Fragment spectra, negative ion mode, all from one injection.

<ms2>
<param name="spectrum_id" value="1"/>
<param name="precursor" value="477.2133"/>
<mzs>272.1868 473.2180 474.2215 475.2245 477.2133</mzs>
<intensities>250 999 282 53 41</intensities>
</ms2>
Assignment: Ion formula C25H33O9-; adduct and structure open. A better scan would help confirm this. Some main peaks are unassigned, so the spectrum may be mixed.

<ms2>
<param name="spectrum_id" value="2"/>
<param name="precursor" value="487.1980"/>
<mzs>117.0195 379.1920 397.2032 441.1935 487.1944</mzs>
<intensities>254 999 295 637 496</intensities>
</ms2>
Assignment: Best ion formula, uncertain: C26H31O9-.
Peak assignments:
487.1944 = precursor
397.2032 = C24H29O5- loss of C2H2O4
379.1920 = C24H27O4-
117.0195 = C4H5O4-

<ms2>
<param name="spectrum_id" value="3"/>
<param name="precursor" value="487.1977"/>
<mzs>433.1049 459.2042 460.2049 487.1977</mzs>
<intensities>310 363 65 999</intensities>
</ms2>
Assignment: Best ion formula, uncertain: C26H31O9-.

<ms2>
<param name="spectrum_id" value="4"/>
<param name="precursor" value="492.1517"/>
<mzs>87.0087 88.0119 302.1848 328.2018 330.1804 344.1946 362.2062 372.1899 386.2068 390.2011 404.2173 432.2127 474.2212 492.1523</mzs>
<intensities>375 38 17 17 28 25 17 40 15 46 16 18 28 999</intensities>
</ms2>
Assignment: Ion formula C25H28ClO8-; adduct and structure open. The selected precursor is its M+1 isotope peak.

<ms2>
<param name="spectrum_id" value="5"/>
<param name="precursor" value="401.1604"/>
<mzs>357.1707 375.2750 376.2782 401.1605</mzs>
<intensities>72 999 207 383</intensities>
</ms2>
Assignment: Ion formula C22H25O7-; adduct and structure open. A better scan would help confirm this. Some main peaks are unassigned, so the spectrum may be mixed.

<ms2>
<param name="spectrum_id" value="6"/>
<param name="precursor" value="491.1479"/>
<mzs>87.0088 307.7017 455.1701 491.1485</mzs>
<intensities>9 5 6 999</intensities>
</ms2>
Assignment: Ion C25H28ClO8-, likely [M-H]- of C25H29ClO8; structure open.
Peak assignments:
491.1485 = precursor
455.1701 = C25H27O8- loss of HCl
87.0088 = C3H3O3-

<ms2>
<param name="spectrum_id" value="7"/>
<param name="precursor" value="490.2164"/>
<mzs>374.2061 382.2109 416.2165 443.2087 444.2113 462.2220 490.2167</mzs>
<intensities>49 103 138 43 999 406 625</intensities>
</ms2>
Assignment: Ion formula C26H33O9-; adduct and structure open. The selected precursor is its M+1 isotope peak.

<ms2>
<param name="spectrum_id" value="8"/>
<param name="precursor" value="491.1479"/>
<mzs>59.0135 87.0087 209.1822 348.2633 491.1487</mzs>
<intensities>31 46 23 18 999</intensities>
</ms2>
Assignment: Ion formula C25H28ClO8-; adduct and structure open. A better scan would help confirm this.
Peak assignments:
491.1487 = precursor
87.0087 = C3H3O3-
59.0135 = C2H3O2-

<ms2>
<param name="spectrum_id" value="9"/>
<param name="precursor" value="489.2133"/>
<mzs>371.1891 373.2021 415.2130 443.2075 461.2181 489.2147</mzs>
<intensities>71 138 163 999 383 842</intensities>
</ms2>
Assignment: Ion formula C26H33O9-; adduct and structure open. A better scan would help confirm this.
Peak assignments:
489.2147 = precursor
461.2181 = C25H33O8- loss of CO
443.2075 = C25H31O7- loss of CH2O2
415.2130 = C24H31O6- loss of C2H2O3
373.2021 = C22H29O5-

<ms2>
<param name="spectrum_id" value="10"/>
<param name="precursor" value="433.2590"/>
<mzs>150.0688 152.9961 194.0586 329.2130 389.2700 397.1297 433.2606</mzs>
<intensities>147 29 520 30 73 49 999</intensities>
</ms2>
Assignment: Best ion formula, uncertain: C25H37O6-.
Candidates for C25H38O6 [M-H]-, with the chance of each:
CC(=CCC1(C)C(=O)C(C)=C(O)C(C(=O)O)=C1C)CCC=C(C)CCC(O)C(C)(C)O (in silico): 14%
other: 86%
Peak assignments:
433.2606 = precursor
389.2700 = C24H37O4- loss of CO2
329.2130 = C21H29O3-
194.0586 = C10H10O4-•
150.0688 = C9H10O2-•

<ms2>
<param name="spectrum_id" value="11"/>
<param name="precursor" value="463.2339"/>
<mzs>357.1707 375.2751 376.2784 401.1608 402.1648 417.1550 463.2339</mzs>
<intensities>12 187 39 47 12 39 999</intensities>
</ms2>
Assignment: Ion formula C25H35O8-; adduct and structure open. A better scan would help confirm this.

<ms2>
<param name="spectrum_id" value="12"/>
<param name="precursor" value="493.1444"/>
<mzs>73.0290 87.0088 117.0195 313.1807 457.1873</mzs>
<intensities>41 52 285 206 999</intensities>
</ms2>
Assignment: Ion formula C25H28ClO8-; adduct and structure open. The selected precursor is its M+2 isotope peak.

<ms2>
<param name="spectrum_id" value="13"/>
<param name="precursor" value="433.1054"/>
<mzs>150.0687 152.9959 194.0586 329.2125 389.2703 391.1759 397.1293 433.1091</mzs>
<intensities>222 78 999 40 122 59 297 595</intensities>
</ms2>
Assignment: Ion C22H22ClO7-, likely [M+Cl]- of C22H22O7; structure open. Another ion of the same compound would help confirm this.
Peak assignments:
433.1091 = precursor
397.1293 = C22H21O7- loss of HCl
194.0586 = C10H10O4-•
152.9959 = C4H6ClO4-
150.0687 = C9H10O2-•

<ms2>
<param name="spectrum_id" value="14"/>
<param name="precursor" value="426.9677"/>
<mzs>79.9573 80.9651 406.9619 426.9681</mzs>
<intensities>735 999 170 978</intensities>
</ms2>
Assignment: Reads as inorganic or metal-containing ion.

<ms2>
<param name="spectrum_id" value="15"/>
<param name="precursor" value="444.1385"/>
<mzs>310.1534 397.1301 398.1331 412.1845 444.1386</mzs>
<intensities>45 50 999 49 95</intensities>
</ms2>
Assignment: Ion formula C23H23O9-; adduct and structure open. The selected precursor is its M+1 isotope peak.

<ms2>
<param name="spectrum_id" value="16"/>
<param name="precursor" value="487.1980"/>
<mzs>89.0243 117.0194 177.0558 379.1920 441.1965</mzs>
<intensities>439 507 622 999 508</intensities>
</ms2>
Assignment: Best ion formula, uncertain: C26H31O9-.
Peak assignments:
379.1920 = C24H27O4-
177.0558 = C10H9O3-
117.0194 = C4H5O4-
89.0243 = C3H5O3-

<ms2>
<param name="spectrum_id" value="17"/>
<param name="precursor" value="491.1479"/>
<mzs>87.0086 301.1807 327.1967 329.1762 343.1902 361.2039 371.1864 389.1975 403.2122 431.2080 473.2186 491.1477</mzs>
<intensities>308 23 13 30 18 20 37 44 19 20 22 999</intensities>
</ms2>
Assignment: Ion formula C25H28ClO8-; adduct and structure open. A better scan would help confirm this.
Peak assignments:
491.1477 = precursor
371.1864 = C22H27O5-
329.1762 = C20H25O4-
327.1967 = C21H27O3-
301.1807 = C19H25O3-
87.0086 = C3H3O3-

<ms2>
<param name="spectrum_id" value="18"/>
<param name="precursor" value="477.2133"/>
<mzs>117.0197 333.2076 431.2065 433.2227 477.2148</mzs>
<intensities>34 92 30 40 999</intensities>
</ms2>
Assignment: Best ion formula, uncertain: C25H33O9-.
Peak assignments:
477.2148 = precursor
433.2227 = C24H33O7- loss of CO2
431.2065 = C24H31O7- loss of CH2O2
333.2076 = C20H29O4-
117.0197 = C4H5O4-

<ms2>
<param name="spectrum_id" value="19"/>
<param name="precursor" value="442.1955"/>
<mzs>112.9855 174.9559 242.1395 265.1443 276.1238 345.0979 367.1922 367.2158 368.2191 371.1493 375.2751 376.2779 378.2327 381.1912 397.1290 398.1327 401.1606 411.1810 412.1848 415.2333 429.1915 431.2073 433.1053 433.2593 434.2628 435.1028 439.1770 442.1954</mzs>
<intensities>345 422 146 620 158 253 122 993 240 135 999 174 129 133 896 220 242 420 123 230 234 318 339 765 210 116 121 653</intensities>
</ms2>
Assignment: Best ion formula, uncertain: C25H29O7-. The selected precursor is its M+1 isotope peak.
